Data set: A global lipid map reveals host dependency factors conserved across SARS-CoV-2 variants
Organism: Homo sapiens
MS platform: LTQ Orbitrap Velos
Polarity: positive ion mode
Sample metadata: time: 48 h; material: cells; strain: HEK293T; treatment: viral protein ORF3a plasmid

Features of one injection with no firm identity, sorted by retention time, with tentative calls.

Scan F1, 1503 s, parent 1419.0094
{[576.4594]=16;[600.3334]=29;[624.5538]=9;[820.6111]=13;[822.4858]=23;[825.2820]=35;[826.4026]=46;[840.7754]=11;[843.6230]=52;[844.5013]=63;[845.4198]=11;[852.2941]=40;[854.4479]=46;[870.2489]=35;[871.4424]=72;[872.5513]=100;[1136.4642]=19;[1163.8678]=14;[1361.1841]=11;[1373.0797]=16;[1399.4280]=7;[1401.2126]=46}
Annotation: Ion formula probably C77H146NO17P2+. Much of the strong signal is not assigned to this ion.

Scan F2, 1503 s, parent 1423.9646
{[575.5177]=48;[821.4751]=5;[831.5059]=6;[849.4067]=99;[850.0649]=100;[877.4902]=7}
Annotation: Ion formula probably C77H142NaO17P2+. This scan alone may not settle the call. Much of the strong signal is not assigned to this ion.

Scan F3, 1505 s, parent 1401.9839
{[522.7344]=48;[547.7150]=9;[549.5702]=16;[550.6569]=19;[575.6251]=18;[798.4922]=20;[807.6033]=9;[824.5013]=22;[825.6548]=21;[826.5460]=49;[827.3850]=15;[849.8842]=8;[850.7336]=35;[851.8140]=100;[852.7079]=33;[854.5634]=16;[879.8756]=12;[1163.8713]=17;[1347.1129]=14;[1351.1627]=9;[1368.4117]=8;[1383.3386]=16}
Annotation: Ion formula probably C77H143O17P2+. Another ion of the same compound would help confirm this. Much of the strong signal is not assigned to this ion.

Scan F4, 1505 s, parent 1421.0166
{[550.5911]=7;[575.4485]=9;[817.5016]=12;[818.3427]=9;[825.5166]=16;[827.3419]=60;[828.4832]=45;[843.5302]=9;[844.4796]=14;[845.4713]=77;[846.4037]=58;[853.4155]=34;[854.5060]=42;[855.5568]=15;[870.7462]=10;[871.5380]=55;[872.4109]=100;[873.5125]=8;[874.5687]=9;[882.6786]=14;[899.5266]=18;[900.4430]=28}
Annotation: Ion formula probably C77H146NO17P2+. The selected precursor is its M+2 isotope peak.

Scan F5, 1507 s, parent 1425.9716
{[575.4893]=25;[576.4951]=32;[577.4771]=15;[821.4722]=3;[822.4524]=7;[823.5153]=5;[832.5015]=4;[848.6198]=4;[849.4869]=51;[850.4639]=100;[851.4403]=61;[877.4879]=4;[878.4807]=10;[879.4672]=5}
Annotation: Ion formula probably C77H142NaO17P2+. The selected precursor is its M+2 isotope peak.

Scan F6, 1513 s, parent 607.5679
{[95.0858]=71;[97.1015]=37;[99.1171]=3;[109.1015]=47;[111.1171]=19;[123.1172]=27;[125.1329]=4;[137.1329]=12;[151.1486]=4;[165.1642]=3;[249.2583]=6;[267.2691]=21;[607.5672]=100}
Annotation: The ion is C39H75O4+. Class: Glycerolipids. Estimated probability 1.00.
Fragment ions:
  95.0858 = C7H11+
  97.1015 = C7H13+
  99.1171 = C7H15+
  109.1015 = C8H13+
  111.1171 = C8H15+
  123.1172 = C9H15+
  125.1329 = C9H17+
  137.1329 = C10H17+
  151.1486 = C11H19+
  165.1642 = C12H21+
  249.2583 = C18H33+
  267.2691 = C18H35O+
  607.5672 = C39H75O4+ precursor

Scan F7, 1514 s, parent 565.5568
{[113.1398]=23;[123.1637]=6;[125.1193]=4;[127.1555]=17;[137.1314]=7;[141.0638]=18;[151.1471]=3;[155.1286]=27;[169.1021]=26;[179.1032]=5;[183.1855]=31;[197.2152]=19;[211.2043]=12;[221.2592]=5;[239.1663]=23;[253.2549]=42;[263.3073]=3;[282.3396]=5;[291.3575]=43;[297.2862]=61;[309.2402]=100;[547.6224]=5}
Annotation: Ion formula probably C37H73O3+. Another ion of the same compound would help confirm this. Much of the strong signal is not assigned to this ion.

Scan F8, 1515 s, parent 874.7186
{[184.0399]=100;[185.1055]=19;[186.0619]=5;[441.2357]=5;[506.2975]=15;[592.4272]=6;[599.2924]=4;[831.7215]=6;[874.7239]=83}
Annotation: Tentatively the lipid PC 42:1 (C50H98NO8P, [M+H]+). The selected precursor is its M+2 isotope peak. Estimated probability 0.56.
